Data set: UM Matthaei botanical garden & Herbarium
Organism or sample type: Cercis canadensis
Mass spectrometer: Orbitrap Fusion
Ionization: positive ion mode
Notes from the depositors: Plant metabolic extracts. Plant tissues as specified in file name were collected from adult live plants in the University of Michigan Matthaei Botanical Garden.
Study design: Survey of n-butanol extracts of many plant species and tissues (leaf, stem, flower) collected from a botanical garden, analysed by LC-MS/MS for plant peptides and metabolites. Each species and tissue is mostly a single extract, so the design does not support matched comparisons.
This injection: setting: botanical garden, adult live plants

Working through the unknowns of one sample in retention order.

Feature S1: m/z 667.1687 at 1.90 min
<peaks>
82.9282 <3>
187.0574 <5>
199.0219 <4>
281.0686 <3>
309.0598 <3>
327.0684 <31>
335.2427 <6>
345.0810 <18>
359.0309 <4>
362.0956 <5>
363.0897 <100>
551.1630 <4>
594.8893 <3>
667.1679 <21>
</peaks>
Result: [M+Na]+ of C24H36O20; a weak lead is CC1OC(O)C(OC2OC(C(=O)O)C(OC3OC(C)C(O)C(O)C3OC3OC(C(=O)O)=CC(O)C3O)C(O)C2O)C(O)C1O or something close to it. Likely class: Organooxygen compounds. Estimated probability 0.55.
Chance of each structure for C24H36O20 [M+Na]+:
55% CC1OC(O)C(OC2OC(C(=O)O)C(OC3OC(C)C(O)C(O)C3OC3OC(C(=O)O)=CC(O)C3O)C(O)C2O)C(O)C1O
6% CC1OC(O)C(OC2OC(C(=O)O)C(OC3OC(C)C(O)C(OC4OC(C(=O)O)=CC(O)C4O)C3O)C(O)C2O)C(O)C1O
39% other
Peak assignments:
187.0574: C6H12NaO5+
199.0219: C6H8NaO6+
327.0684: C12H16NaO9+
363.0897: C12H20NaO11+
667.1679: precursor

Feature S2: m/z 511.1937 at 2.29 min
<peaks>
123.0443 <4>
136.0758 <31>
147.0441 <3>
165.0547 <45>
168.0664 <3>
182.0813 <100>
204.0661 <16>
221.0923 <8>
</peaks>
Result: Tentative formulas, best first: C23H31N2O11+ (score 0.15, explains 97%).

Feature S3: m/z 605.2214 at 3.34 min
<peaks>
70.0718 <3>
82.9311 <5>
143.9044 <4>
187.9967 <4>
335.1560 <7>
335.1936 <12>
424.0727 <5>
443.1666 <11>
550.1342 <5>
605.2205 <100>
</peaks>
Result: Ion formula probably C28H38NaO13+. A better scan would help confirm this.

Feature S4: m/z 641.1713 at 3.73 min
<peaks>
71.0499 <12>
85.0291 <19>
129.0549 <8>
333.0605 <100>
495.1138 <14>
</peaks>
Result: [M+H]+ of C28H32O17; a weak lead is COc1cc2oc(-c3ccc(O)c(O)c3)c(OC3OC(COC4OC(C)C(O)C(O)C4O)C(O)C(O)C3O)c(=O)c2c(O)c1O or something close to it. Likely class: Flavonoids. Estimated probability 0.52.
Peak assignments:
71.0499: C4H7O+
85.0291: C4H5O2+
129.0549: C6H9O3+
333.0605: C16H13O8+
495.1138: C22H23O13+

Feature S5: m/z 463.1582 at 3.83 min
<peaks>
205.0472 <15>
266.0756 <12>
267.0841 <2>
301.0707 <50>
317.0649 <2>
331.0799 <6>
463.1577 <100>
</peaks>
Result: C21H28NaO10+; most likely C21H28O10 as [M+Na]+. No structure assigned.

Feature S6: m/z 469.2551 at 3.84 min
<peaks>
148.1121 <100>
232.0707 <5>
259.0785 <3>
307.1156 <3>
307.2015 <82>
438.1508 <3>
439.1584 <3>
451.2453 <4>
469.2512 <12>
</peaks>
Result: Precursor loses C6H10O5 to 307.2015. Small ions: 148.1121 C10H14N+.

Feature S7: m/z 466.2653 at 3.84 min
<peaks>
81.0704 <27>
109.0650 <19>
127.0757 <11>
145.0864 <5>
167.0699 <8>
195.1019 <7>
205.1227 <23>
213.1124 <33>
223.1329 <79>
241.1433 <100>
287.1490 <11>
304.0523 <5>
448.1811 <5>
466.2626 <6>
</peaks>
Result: [M+NH4]+ of C21H36O10; a weak lead is Atractyloside A, CC(C)(OC1OC(CO)C(O)C(O)C1O)C1CCC(O)(CO)C2CC(=O)C(C)(O)C2C1 or something close to it. A better scan would help confirm this. Estimated probability 0.62.
Chance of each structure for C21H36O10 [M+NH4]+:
15% Atractyloside A, CC(C)(OC1OC(CO)C(O)C(O)C1O)C1CCC(O)(CO)C2CC(=O)C(C)(O)C2C1
85% other
Peak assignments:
81.0704: C6H9+
109.0650: C7H9O+
127.0757: C7H11O2+
145.0864: C7H13O3+
167.0699: C9H11O3+
195.1019: C11H15O3+
205.1227: C13H17O2+
213.1124: C11H17O4+
223.1329: C13H19O3+
241.1433: C13H21O4+
287.1490: C14H23O6+
466.2626: precursor

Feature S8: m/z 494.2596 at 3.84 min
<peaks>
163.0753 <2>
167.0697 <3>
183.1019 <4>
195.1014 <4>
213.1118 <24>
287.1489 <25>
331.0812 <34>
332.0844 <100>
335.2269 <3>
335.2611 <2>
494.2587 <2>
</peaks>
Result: Ion formula probably C22H40NO11+. A better scan would help confirm this. Some main peaks are unassigned, so the spectrum may be mixed.

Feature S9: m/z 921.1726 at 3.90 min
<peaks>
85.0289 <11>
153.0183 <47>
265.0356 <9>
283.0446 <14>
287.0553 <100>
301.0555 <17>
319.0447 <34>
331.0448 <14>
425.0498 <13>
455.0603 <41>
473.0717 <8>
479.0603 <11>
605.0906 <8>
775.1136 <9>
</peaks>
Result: Small ions: 85.0289 C4H5O2+.

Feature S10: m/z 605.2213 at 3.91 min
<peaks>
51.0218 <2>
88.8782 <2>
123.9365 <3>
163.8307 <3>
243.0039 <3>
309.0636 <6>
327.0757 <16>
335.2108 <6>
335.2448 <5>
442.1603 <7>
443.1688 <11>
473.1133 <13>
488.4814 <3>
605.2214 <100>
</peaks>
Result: Ion formula probably C28H38NaO13+. A better scan would help confirm this.

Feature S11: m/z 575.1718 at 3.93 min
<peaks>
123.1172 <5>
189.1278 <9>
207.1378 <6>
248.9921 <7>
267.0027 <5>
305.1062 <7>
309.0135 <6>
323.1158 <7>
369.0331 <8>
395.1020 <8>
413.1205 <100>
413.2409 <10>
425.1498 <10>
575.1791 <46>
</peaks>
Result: C26H32NaO13+; most likely C26H32O13 as [M+Na]+. No structure assigned. Estimated probability 0.77.
Peak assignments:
123.1172: C9H15+
189.1278: C13H17O+
207.1378: C13H19O2+
413.1205: C20H22NaO8+
575.1791: precursor

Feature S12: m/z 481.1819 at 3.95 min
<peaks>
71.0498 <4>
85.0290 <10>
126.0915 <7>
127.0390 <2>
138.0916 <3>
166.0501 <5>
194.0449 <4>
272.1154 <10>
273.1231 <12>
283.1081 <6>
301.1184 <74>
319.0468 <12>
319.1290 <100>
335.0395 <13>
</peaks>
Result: C22H29N2O10+; most likely C22H28N2O10 as [M+H]+. No structure assigned. A better scan would help confirm this. Estimated probability 0.85.
Peak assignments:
85.0290: C4H5O2+
126.0915: C7H12NO+
166.0501: C8H8NO3+
273.1231: C15H17N2O3+
283.1081: C16H15N2O3+
301.1184: C16H17N2O4+
319.0468: C15H11O8+
319.1290: C16H19N2O5+
335.0395: C15H11O9+

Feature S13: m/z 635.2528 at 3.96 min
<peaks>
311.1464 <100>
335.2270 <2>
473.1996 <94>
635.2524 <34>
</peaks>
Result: Ion formula probably C26H44NaO16+. Estimated probability 0.52.
Peak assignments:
311.1464: C14H24NaO6+
473.1996: C20H34NaO11+
635.2524: precursor

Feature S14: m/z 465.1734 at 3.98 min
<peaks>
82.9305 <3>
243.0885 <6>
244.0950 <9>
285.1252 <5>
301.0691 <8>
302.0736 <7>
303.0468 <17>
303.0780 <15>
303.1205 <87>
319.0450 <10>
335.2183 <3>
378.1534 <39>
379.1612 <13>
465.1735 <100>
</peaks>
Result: Ion formula probably C21H30NaO10+. Estimated probability 0.73.
Peak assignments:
244.0950: C11H16O6+•
301.0691: C14H14NaO6+
303.0468: C13H12NaO7+
303.1205: C15H20NaO5+
378.1534: C16H26O10+•
379.1612: C16H27O10+ (loss of C5H3Na)
465.1735: precursor

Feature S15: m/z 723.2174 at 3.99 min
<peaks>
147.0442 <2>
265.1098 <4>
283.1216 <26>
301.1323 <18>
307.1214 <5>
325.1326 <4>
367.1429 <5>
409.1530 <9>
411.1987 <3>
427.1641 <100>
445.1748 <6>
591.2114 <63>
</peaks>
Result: Ion formula probably C33H39O18+. A better scan would help confirm this.

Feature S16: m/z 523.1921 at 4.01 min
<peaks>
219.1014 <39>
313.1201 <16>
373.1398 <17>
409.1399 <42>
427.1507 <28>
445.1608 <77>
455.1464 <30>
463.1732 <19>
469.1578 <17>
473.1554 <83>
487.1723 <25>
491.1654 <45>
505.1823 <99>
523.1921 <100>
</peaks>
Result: Tentative formulas, best first: C24H31N2O11+ (score 0.67, explains 100%). Assuming C24H31N2O11+: fragment formulas: 505.1823 C24H29N2O10+, 491.1654 C23H27N2O10+, 487.1723 C24H27N2O9+, 473.1554 C23H25N2O9+, 463.1732 C22H27N2O9+, 455.1464 C23H23N2O8+, 445.1608 C22H25N2O8+, 427.1507 C22H23N2O7+, 409.1399 C22H21N2O6+, 373.1398 C19H21N2O6+, 313.1201 C17H17N2O4+, 219.1014 C13H15O3+. Precursor loses H2O to 505.1823, CH4O to 491.1654, 2 H2O to 487.1723, C2H4O2 to 463.1732.

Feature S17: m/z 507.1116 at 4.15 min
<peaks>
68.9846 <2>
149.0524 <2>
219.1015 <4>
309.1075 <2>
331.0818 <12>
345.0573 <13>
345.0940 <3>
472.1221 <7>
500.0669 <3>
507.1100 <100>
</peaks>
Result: Ion formula probably C21H24NaO13+. Estimated probability 0.66.
Peak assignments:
219.1015: C13H15O3+
331.0818: C17H15O7+
345.0573: C15H14NaO8+
345.0940: C16H18NaO7+
507.1100: precursor

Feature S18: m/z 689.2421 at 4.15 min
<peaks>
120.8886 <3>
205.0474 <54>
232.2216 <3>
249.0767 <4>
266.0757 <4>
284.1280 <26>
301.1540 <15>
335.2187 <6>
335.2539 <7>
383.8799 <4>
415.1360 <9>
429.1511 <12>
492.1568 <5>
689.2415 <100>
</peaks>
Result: C32H42NaO15+; most likely C32H42O15 as [M+Na]+. No structure assigned. A better scan would help confirm this. Estimated probability 0.76.
Peak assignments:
205.0474: C9H10NaO4+
249.0767: C13H13O5+
335.2187: C18H32NaO4+
415.1360: C20H24NaO8+
429.1511: C21H26NaO8+
689.2415: precursor

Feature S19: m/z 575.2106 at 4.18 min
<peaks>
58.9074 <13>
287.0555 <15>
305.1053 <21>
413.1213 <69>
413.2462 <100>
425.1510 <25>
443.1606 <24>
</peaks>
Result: Ion formula C27H36NaO12+; adduct and structure open. A better scan would help confirm this.

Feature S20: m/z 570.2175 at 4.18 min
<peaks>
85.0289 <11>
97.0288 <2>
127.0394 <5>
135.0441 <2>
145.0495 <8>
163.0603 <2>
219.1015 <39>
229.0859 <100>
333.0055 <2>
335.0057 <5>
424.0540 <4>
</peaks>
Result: [M+NH4]+ of C26H32O13; a weak lead is OCC1OC(OCC2OC(Oc3cc(O)cc(C=Cc4ccc(O)cc4)c3)C(O)C(O)C2O)C(O)C(O)C1O or something close to it. Likely class: Stilbenes. Estimated probability 0.51.
Peak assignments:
85.0289: C4H5O2+
127.0394: C6H7O3+
145.0495: C6H9O4+
219.1015: C13H15O3+
229.0859: C14H13O3+

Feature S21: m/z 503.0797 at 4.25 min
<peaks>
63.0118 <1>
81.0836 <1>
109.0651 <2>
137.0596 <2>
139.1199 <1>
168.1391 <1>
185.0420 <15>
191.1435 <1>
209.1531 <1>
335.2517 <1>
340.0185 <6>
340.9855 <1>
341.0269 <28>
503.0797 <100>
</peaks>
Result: [M+Na]+ of C21H20O13; a weak lead is Myricetin-3-O-galactoside, O=c1c(OC2OC(CO)C(O)C(O)C2O)c(-c2cc(O)c(O)c(O)c2)oc2cc(O)cc(O)c12 or something close to it. Likely class: Flavonoids. Estimated probability 0.63.
Chance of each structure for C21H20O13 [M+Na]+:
63% Myricetin-3-O-galactoside, O=c1c(OC2OC(CO)C(O)C(O)C2O)c(-c2cc(O)c(O)c(O)c2)oc2cc(O)cc(O)c12
37% other
Peak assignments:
109.0651: C7H9O+
137.0596: C8H9O2+
185.0420: C6H10NaO5+
340.0185: C15H9NaO8+•
341.0269: C15H10NaO8+
503.0797: precursor

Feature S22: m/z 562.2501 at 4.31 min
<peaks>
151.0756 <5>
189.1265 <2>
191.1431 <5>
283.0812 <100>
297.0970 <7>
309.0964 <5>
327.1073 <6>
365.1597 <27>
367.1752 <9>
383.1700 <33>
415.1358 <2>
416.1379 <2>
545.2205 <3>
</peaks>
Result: Unknown.

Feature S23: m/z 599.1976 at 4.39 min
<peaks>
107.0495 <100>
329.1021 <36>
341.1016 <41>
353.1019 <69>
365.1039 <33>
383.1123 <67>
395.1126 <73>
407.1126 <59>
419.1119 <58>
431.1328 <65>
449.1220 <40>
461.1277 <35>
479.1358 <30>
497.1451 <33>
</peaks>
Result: Likely Phloretin + C-Hex, C-Hex, O=C(CCc1ccc(O)cc1)c1c(O)c(C2OC(CO)C(O)C(O)C2O)c(O)c(C2OC(CO)C(O)C(O)C2O)c1O (C27H34O15, [M+H]+). Likely class: Linear 1,3-diarylpropanoids. Estimated probability 0.75.
Chance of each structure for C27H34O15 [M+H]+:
75% Phloretin + C-Hex, C-Hex, O=C(CCc1ccc(O)cc1)c1c(O)c(C2OC(CO)C(O)C(O)C2O)c(O)c(C2OC(CO)C(O)C(O)C2O)c1O
4% O=C(CCc1cc(C2OC(CO)C(O)C(O)C2O)c(O)c(C2OC(CO)C(O)C(O)C2O)c1)c1c(O)cc(O)cc1O
21% other
Peak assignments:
107.0495: C7H7O+ hydroxybenzyl
329.1021: C18H17O6+
341.1016: C19H17O6+
419.1119: C24H19O7+
431.1328: C22H23O9+
449.1220: C25H21O8+
461.1277: C19H25O13+
479.1358: C26H23O9+
497.1451: C26H25O10+

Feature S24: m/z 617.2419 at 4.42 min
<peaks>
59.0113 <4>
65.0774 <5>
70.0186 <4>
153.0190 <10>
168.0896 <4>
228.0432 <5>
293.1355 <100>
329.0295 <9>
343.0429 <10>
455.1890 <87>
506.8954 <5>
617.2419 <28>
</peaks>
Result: Precursor loses C6H10O5 to 455.1890, C12H20O10 to 293.1355.

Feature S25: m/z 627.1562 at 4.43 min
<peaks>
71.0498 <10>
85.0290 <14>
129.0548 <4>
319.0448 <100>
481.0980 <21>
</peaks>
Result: [M+H]+ of C27H30O17; a weak lead is CC1OC(Oc2c(-c3cc(O)c(O)c(O)c3)oc3cc(OC4OC(CO)C(O)C(O)C4O)cc(O)c3c2=O)C(O)C(O)C1O or something close to it. Likely class: Flavonoids. Estimated probability 0.51.
Peak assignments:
71.0498: C4H7O+
85.0290: C4H5O2+
129.0548: C6H9O3+
319.0448: C15H11O8+
481.0980: C21H21O13+

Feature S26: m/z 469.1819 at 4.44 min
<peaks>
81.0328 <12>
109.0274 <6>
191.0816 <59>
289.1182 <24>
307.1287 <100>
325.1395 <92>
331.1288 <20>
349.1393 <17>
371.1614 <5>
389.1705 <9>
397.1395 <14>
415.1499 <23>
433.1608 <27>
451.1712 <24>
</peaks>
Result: Ion formula probably C21H29N2O10+. Estimated probability 0.85.
Peak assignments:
81.0328: C5H5O+
191.0816: C10H11N2O2+
289.1182: C15H17N2O4+
307.1287: C15H19N2O5+
325.1395: C15H21N2O6+
331.1288: C17H19N2O5+
349.1393: C17H21N2O6+
371.1614: C20H23N2O5+ (loss of CH6O5)
389.1705: C20H25N2O6+ (loss of CH4O4)
397.1395: C21H21N2O6+ (loss of H8O4)
415.1499: C21H23N2O7+ (loss of 3 H2O)
433.1608: C21H25N2O8+ (loss of 2 H2O)
451.1712: C21H27N2O9+ (loss of H2O)

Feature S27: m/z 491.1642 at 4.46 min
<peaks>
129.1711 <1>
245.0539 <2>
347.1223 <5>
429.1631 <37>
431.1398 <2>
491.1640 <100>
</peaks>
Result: Ion formula probably C21H28N2NaO10+. Another ion of the same compound would help confirm this. Estimated probability 0.83.
Peak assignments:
245.0539: C10H10N2NaO4+
347.1223: C15H20N2NaO6+
429.1631: C20H26N2NaO7+ (loss of CH2O3)
491.1640: precursor

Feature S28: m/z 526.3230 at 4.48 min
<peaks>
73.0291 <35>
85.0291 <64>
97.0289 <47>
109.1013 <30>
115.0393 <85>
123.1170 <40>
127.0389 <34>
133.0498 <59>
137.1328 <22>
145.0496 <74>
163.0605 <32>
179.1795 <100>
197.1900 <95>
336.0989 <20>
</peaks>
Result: [M+NH4]+ of C24H44O11; a weak lead is CC(O)CCC1C(C)CC(OC2OC(COC3OCC(O)(CO)C3O)C(O)C(O)C2O)CC1(C)C or something close to it. Estimated probability 0.51.
Peak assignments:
73.0291: C3H5O2+
85.0291: C4H5O2+
97.0289: C5H5O2+
109.1013: C8H13+
115.0393: C5H7O3+
123.1170: C9H15+
127.0389: C6H7O3+
133.0498: C5H9O4+
137.1328: C10H17+
145.0496: C6H9O4+
163.0605: C6H11O5+
179.1795: C13H23+
197.1900: C13H25O+

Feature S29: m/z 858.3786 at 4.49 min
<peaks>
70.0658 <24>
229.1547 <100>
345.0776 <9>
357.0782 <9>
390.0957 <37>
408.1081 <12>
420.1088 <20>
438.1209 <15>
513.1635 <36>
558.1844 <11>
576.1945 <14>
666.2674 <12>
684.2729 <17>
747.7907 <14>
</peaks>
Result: Ion formula probably C41H56N5O15+. Another ion of the same compound would help confirm this. Estimated probability 0.53.
Peak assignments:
70.0658: C4H8N+
229.1547: C11H21N2O3+
666.2674: C34H40N3O11+
684.2729: C29H42N5O14+
